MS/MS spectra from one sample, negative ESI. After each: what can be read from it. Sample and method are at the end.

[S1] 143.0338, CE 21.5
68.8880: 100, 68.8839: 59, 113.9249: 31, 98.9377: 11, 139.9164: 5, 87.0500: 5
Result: Reads as inorganic or metal-containing ion. This scan alone may not settle the call. (p = 0.78) The spectrum may be mixed. RT = 978 s

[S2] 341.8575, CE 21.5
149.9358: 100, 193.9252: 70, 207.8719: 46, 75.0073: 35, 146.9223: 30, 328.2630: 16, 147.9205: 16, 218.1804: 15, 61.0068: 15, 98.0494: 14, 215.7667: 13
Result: Reads as inorganic or metal-containing ion. (p = 0.80). RT = 978 s

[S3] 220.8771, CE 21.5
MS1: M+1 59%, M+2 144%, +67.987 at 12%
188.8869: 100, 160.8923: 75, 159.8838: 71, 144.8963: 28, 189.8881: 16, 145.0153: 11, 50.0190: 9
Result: Reads as inorganic or metal-containing ion. (p = 0.80). RT = 979 s

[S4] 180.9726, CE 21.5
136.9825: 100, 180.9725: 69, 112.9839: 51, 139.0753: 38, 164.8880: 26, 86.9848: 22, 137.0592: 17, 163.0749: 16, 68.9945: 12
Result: Reads as inorganic or metal-containing ion. (p = 0.80) The spectrum may be mixed. RT = 979 s

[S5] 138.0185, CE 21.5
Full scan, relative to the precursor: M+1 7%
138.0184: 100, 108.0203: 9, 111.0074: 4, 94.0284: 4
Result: Reads as inorganic or metal-containing ion. This scan alone may not settle the call. (p = 0.78). RT = 979 s

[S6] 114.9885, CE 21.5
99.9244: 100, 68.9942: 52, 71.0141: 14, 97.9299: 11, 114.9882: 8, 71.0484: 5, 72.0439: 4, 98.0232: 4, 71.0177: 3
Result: Reads as inorganic or metal-containing ion. This scan alone may not settle the call. (p = 0.78) The spectrum may be mixed. RT = 980 s

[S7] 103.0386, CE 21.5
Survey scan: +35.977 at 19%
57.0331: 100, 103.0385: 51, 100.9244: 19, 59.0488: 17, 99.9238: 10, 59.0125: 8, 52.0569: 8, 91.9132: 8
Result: Neutral losses: CO2 to 59.0488, CH2O2 to 57.0331. RT = 980 s

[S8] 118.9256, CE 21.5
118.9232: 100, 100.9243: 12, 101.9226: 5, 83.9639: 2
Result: Reads as inorganic or metal-containing ion. This scan alone may not settle the call. (p = 0.78) The spectrum may be mixed. RT = 980 s

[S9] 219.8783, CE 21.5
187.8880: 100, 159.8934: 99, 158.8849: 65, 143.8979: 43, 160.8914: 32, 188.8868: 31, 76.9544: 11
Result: Reads as inorganic or metal-containing ion. (p = 0.80). RT = 980 s

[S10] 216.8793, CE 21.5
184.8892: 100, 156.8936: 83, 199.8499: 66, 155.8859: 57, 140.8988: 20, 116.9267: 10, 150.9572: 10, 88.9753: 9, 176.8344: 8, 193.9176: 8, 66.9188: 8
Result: Reads as inorganic or metal-containing ion. (p = 0.80) The spectrum may be mixed. RT = 980 s

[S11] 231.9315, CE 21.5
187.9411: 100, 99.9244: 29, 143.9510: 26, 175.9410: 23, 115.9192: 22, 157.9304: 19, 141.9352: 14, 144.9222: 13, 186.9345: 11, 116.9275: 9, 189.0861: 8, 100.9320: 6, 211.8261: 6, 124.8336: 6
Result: Reads as inorganic or metal-containing ion. (p = 0.80). RT = 981 s

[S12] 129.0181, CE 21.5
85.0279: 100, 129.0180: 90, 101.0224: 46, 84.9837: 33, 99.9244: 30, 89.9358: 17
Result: Reads as inorganic or metal-containing ion. This scan alone may not settle the call. (p = 0.78) The spectrum may be mixed. RT = 981 s

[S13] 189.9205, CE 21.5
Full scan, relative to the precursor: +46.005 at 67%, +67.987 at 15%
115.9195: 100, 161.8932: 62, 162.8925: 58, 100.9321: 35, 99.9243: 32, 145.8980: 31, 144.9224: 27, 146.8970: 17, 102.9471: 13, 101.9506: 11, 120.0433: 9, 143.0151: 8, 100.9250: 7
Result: Reads as inorganic or metal-containing ion. (p = 0.80). RT = 981 s

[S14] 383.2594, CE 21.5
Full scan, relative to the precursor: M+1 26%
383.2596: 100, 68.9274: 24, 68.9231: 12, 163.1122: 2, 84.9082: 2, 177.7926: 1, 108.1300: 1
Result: Tentative composition C25H35O3-. This scan alone may not settle the call. RT = 981 s

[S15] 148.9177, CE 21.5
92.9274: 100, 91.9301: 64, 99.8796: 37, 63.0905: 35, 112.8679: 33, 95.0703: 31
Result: Reads as inorganic or metal-containing ion. (p = 0.65) The spectrum may be mixed. RT = 982 s

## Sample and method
Organism or sample type: Solanum lycopersicum
MS platform: Thermo Q Exactive Plus Orbitrap
Sample metadata: method: C30 reversed phase, negative mode; strain: Moneymaker; material: roots; treatment: control (no waterlogging); extract: isopropanol/chloroform/methanol lipid extraction
Study: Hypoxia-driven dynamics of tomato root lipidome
